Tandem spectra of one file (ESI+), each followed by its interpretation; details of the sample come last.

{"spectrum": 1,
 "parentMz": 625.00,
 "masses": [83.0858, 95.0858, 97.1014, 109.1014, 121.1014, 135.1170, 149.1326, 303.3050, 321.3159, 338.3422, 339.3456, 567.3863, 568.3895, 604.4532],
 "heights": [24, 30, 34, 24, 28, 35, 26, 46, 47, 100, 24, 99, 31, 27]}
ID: Likely siloxane background ion. This scan alone may not settle the call. Observed at 762 s.

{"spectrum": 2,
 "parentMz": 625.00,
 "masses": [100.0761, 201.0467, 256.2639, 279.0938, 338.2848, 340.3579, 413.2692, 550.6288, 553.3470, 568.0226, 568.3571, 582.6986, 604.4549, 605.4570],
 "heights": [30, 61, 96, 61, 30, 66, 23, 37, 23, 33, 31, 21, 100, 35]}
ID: Likely siloxane background ion. This scan alone may not settle the call. Observed at 764 s.

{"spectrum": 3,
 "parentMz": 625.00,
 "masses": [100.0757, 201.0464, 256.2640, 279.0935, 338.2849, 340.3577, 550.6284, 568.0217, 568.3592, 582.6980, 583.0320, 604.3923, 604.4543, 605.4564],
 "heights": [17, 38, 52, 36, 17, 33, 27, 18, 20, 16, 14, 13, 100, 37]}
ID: Likely siloxane background ion. This scan alone may not settle the call. Observed at 764 s.

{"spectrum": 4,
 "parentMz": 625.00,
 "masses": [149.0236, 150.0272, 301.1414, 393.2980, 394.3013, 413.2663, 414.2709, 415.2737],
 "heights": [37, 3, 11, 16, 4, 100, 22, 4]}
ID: Likely siloxane background ion. This scan alone may not settle the call. Observed at 767 s.

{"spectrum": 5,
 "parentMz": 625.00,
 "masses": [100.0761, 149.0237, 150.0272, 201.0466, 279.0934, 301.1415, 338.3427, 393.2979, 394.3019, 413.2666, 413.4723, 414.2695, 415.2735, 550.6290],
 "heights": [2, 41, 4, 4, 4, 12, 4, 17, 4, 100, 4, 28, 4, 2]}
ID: Likely siloxane background ion. This scan alone may not settle the call. Observed at 767 s.

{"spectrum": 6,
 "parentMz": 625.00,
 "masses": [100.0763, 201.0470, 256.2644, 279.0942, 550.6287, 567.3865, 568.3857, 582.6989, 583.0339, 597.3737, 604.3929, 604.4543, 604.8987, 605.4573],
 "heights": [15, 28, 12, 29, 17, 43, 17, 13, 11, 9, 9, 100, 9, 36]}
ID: Likely siloxane background ion. This scan alone may not settle the call. Observed at 764 s.

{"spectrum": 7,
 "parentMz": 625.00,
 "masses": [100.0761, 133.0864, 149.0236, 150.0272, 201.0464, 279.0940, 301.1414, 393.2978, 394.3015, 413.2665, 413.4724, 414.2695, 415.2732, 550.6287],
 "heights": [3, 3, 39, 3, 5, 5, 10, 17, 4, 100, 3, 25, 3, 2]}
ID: Likely siloxane background ion. This scan alone may not settle the call. Observed at 769 s.

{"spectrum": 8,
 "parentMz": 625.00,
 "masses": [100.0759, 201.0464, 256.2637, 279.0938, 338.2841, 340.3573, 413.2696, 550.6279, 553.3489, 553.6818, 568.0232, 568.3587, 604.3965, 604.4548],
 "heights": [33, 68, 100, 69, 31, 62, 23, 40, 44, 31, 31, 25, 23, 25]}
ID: Likely siloxane background ion. This scan alone may not settle the call. Observed at 765 s.

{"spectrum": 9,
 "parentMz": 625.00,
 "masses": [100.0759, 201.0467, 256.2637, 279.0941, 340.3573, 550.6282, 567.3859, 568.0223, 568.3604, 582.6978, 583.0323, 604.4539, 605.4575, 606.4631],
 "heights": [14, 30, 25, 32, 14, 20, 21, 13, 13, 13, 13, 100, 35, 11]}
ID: Likely siloxane background ion. This scan alone may not settle the call. Observed at 764 s.

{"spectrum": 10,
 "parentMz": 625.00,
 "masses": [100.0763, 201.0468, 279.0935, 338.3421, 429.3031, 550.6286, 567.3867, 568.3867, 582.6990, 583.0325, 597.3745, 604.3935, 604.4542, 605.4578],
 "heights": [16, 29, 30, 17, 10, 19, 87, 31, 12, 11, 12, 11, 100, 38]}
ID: Likely siloxane background ion. This scan alone may not settle the call. Observed at 763 s.

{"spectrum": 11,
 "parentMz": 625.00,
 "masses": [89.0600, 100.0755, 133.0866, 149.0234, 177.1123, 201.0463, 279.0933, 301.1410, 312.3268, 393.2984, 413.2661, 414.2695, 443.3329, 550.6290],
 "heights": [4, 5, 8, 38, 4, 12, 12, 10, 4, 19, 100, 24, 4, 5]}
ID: Likely siloxane background ion. This scan alone may not settle the call. Observed at 769 s.

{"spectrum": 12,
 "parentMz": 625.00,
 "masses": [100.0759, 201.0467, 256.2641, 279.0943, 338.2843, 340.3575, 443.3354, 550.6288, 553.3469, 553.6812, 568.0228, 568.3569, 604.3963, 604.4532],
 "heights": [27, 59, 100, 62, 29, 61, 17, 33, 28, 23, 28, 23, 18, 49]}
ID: Likely siloxane background ion. This scan alone may not settle the call. Observed at 765 s.

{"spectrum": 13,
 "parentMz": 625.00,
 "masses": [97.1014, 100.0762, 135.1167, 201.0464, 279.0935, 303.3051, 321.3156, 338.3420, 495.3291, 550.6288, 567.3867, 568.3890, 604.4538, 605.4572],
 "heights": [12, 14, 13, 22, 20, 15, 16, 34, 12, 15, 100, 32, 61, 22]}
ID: Likely siloxane background ion. This scan alone may not settle the call. Observed at 763 s.

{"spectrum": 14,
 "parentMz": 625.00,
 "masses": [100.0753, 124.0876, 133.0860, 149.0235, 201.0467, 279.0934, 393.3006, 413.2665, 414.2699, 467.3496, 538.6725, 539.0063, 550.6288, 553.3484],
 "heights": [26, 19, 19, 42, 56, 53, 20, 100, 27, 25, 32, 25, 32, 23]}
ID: Likely siloxane background ion. This scan alone may not settle the call. Observed at 766 s.

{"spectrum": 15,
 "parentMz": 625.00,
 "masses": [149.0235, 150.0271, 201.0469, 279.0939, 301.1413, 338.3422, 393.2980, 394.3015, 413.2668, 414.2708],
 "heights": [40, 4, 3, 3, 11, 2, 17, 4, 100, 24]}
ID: Likely siloxane background ion. This scan alone may not settle the call. Observed at 767 s.

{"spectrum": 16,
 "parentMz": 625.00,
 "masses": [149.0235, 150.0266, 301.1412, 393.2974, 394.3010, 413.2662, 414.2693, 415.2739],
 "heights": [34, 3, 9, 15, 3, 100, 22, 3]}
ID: Likely siloxane background ion. This scan alone may not settle the call. Observed at 768 s.

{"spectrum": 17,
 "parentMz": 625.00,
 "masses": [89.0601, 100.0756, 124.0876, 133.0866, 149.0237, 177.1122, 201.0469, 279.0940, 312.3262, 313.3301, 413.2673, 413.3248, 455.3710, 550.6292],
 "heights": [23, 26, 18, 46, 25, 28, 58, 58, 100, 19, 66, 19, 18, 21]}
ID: Likely siloxane background ion. This scan alone may not settle the call. Observed at 769 s.

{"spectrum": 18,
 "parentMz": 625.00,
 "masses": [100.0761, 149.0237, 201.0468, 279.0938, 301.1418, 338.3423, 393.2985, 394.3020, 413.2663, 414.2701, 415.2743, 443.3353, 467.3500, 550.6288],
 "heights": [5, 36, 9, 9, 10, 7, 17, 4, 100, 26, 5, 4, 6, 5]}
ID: Likely siloxane background ion. This scan alone may not settle the call. Observed at 766 s.

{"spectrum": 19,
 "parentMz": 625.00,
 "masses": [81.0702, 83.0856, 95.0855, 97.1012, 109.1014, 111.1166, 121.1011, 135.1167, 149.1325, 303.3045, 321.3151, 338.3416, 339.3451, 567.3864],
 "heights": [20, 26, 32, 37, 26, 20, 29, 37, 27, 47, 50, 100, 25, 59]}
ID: Likely siloxane background ion. This scan alone may not settle the call. Observed at 762 s.

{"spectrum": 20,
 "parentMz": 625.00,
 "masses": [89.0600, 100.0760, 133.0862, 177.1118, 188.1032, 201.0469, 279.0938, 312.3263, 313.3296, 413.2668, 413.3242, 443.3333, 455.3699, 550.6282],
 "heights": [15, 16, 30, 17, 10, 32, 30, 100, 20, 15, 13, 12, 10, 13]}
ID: Likely siloxane background ion. This scan alone may not settle the call. Observed at 770 s.

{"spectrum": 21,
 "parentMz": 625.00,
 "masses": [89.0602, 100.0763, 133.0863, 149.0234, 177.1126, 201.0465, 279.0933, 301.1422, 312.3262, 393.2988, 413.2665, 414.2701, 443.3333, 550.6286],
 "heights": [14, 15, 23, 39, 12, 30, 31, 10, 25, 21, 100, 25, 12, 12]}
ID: Likely siloxane background ion. This scan alone may not settle the call. Observed at 769 s.

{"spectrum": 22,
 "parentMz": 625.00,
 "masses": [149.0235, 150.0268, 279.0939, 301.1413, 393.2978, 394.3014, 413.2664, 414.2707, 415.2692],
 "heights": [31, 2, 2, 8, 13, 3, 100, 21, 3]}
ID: Likely siloxane background ion. This scan alone may not settle the call. Observed at 768 s.

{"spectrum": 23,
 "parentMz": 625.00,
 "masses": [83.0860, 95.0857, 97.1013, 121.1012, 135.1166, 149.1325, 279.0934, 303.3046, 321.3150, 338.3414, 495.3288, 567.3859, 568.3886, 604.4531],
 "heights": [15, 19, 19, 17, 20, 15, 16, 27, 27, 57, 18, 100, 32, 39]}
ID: Likely siloxane background ion. This scan alone may not settle the call. Observed at 763 s.

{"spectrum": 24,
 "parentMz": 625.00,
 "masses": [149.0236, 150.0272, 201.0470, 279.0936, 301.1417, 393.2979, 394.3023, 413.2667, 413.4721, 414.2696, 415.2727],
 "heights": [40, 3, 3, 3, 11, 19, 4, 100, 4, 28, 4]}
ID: Likely siloxane background ion. This scan alone may not settle the call. Observed at 768 s.

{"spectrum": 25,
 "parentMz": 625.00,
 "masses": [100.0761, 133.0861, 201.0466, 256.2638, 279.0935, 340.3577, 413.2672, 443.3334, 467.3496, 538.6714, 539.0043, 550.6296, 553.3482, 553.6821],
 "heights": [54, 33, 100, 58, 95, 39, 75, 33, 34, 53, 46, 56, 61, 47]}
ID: Likely siloxane background ion. This scan alone may not settle the call. Observed at 766 s.

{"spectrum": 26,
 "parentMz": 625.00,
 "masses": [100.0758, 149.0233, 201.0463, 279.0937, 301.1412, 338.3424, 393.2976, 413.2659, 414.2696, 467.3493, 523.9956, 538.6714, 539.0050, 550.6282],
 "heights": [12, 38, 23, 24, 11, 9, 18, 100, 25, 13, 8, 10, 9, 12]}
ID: Likely siloxane background ion. This scan alone may not settle the call. Observed at 766 s.

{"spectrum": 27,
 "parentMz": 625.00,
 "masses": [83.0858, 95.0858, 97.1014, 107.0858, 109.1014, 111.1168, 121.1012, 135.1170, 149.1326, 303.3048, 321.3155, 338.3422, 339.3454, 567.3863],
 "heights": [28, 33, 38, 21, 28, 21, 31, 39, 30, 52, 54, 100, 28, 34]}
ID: Likely siloxane background ion. This scan alone may not settle the call. Observed at 762 s.

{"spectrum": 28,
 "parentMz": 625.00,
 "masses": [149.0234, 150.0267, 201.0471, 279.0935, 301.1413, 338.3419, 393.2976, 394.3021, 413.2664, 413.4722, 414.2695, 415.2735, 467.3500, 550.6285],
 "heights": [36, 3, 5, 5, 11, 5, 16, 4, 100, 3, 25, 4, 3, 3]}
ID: Likely siloxane background ion. This scan alone may not settle the call. Observed at 767 s.

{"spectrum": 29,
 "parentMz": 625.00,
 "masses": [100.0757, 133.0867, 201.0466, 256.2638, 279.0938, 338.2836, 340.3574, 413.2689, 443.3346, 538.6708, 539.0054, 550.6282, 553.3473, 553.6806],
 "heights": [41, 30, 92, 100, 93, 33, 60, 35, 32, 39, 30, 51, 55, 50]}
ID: Likely siloxane background ion. This scan alone may not settle the call. Observed at 765 s.

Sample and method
Source given for the study: cover crops
Preparation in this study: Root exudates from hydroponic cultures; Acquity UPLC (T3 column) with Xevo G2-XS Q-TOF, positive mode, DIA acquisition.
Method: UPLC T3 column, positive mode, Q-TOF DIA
Material: root exudate
Setting: hydroponic
Dataset: CoverCrop RootExudates LCMS/MS DIA
MassIVE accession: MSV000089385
